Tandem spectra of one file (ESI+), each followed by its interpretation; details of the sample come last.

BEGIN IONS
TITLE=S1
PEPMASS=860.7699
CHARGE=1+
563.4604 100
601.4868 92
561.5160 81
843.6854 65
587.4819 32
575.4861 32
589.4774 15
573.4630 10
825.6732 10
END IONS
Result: Ion formula C54H102NO6+; adduct and structure open. This scan alone may not settle the call. Some main peaks are unassigned, so the spectrum may be mixed. RT 1635 s.

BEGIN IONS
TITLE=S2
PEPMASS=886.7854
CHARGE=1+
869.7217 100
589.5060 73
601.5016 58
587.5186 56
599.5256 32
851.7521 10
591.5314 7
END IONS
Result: Ion formula probably C56H104NO6+. RT 1638 s.

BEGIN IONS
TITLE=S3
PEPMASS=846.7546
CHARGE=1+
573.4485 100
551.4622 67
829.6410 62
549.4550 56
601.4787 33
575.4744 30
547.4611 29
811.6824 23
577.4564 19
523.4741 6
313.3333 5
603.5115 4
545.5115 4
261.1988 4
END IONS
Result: Ion formula C53H100NO6+; adduct and structure open. This scan alone may not settle the call. Some main peaks are unassigned, so the spectrum may be mixed. RT 1638 s.

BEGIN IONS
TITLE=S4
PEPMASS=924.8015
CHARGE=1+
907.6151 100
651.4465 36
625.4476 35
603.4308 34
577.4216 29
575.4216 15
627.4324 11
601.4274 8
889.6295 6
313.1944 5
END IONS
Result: Ion formula probably C59H106NO6+. Some main peaks are unassigned, so the spectrum may be mixed. RT 1642 s.

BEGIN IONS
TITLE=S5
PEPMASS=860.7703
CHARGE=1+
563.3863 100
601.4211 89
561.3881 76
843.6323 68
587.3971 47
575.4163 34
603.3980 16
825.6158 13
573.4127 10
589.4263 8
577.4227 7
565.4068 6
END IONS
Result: Ion formula probably C54H102NO6+. This scan alone may not settle the call. Some main peaks are unassigned, so the spectrum may be mixed. RT 1644 s.

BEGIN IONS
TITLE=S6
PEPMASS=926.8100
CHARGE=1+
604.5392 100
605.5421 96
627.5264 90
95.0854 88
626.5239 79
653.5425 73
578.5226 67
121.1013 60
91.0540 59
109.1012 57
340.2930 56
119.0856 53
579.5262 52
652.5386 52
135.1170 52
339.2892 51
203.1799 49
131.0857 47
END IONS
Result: Ion formula C59H106NO6+; adduct and structure open. The selected precursor is its M+2 isotope peak. Estimated probability 0.98. RT 1644 s.

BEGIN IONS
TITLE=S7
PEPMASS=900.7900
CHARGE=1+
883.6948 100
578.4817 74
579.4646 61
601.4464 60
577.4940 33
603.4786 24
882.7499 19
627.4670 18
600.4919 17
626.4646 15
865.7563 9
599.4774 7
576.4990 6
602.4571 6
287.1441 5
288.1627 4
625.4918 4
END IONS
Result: Ion formula probably C57H104NO6+. The selected precursor is its M+2 isotope peak. RT 1645 s.

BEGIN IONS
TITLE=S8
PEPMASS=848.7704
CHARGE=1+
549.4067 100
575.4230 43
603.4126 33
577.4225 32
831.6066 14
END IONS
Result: Ion formula probably C53H102NO6+. Some main peaks are unassigned, so the spectrum may be mixed. RT 1646 s.

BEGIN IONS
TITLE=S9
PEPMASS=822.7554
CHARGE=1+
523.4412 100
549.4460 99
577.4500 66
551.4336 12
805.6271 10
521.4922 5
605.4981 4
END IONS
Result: Ion formula probably C51H100NO6+. This scan alone may not settle the call. Some main peaks are unassigned, so the spectrum may be mixed. RT 1646 s.

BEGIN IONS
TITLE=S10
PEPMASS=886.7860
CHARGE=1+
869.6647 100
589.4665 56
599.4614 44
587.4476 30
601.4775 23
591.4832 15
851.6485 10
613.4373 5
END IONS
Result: Ion formula C56H104NO6+; adduct and structure open. This scan alone may not settle the call. Some main peaks are unassigned, so the spectrum may be mixed. RT 1647 s.

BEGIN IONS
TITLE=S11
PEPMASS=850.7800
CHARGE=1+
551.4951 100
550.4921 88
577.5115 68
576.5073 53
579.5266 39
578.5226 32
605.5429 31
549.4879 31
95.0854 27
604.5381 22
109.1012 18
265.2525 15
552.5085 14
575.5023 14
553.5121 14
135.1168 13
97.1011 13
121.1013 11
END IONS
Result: Ion formula probably C53H102NO6+. The selected precursor is its M+2 isotope peak. RT 1648 s.

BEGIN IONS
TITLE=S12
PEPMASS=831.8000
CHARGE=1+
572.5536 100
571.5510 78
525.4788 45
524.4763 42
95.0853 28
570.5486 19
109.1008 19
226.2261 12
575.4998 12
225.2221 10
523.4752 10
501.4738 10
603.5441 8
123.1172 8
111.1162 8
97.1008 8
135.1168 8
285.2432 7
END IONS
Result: Small ions: 135.1168 C10H15+, 123.1172 C9H15+, 111.1162 C8H15+, 109.1008 C8H13+, 97.1008 C7H13+, 95.0853 C7H11+. RT 1649 s.

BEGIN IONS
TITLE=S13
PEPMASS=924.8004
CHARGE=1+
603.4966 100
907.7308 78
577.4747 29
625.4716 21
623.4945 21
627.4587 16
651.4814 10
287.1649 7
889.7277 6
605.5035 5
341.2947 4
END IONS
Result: Ion formula probably C59H106NO6+. This scan alone may not settle the call. RT 1650 s.

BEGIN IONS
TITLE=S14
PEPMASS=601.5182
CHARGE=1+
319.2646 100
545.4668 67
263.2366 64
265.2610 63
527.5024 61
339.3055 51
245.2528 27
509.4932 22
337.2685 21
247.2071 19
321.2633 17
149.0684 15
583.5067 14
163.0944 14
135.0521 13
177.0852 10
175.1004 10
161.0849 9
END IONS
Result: Ion formula probably C39H69O4+. RT 1655 s.

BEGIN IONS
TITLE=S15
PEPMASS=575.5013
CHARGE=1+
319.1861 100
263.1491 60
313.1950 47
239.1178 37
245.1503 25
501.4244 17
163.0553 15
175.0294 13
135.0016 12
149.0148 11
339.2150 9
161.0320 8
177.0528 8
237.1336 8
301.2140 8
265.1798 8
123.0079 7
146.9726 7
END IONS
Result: Ion formula C37H67O4+; adduct and structure open. This scan alone may not settle the call. Some main peaks are unassigned, so the spectrum may be mixed. RT 1657 s.

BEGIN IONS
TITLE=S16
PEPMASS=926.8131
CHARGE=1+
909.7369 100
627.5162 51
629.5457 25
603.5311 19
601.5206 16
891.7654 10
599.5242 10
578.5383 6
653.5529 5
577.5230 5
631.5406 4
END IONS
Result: Ion formula C59H108NO6+; adduct and structure open. This scan alone may not settle the call. RT 1657 s.

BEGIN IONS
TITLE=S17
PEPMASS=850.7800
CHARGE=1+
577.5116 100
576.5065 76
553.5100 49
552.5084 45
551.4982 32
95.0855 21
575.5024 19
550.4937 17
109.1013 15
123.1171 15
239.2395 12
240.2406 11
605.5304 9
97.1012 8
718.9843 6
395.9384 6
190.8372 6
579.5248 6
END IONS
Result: Ion formula probably C53H102NO6+. The selected precursor is its M+2 isotope peak. RT 1659 s.

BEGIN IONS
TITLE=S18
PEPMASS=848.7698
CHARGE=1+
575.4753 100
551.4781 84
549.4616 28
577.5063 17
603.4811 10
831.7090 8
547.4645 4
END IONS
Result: Ion formula probably C53H102NO6+. This scan alone may not settle the call. Some main peaks are unassigned, so the spectrum may be mixed. RT 1663 s.

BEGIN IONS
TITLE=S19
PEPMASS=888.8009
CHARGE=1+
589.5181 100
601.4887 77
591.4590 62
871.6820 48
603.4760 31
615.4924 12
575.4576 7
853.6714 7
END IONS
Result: Ion formula probably C56H106NO6+. RT 1663 s.

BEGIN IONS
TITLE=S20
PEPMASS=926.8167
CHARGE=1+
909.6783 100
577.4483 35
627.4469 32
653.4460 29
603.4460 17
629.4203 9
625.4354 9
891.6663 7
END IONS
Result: Ion formula probably C59H108NO6+. This scan alone may not settle the call. Some main peaks are unassigned, so the spectrum may be mixed. RT 1665 s.

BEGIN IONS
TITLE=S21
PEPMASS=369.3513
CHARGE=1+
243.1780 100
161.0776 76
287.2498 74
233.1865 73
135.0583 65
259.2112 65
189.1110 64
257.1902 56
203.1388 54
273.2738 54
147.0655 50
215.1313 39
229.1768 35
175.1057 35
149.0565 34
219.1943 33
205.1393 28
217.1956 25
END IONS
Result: Ion formula C27H45+; adduct and structure open. This scan alone may not settle the call. Some main peaks are unassigned, so the spectrum may be mixed. RT 1665 s.

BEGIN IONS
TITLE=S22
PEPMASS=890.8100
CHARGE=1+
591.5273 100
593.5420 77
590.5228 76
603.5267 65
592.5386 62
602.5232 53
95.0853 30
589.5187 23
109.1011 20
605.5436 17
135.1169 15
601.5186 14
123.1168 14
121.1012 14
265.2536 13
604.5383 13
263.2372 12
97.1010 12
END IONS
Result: Ion formula C56H106NO6+; adduct and structure open. The selected precursor is its M+2 isotope peak. RT 1667 s.

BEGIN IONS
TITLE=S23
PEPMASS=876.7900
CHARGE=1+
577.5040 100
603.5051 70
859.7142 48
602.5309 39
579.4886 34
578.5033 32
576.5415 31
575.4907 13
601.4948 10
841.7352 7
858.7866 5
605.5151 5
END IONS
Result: Ion formula probably C55H104NO6+. The selected precursor is its M+2 isotope peak. RT 1668 s.

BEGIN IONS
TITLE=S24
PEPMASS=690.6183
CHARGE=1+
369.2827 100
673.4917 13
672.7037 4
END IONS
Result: Ion formula probably C47H80NO2+. This scan alone may not settle the call. Some main peaks are unassigned, so the spectrum may be mixed. RT 1672 s.

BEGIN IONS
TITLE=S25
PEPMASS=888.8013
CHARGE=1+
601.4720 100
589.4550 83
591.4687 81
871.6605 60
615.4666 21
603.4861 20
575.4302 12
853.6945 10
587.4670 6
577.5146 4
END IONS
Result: Ion formula C56H106NO6+; adduct and structure open. This scan alone may not settle the call. Some main peaks are unassigned, so the spectrum may be mixed. RT 1672 s.

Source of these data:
Organism or sample type: Homo sapiens
MS platform: LTQ Velos ETD
Study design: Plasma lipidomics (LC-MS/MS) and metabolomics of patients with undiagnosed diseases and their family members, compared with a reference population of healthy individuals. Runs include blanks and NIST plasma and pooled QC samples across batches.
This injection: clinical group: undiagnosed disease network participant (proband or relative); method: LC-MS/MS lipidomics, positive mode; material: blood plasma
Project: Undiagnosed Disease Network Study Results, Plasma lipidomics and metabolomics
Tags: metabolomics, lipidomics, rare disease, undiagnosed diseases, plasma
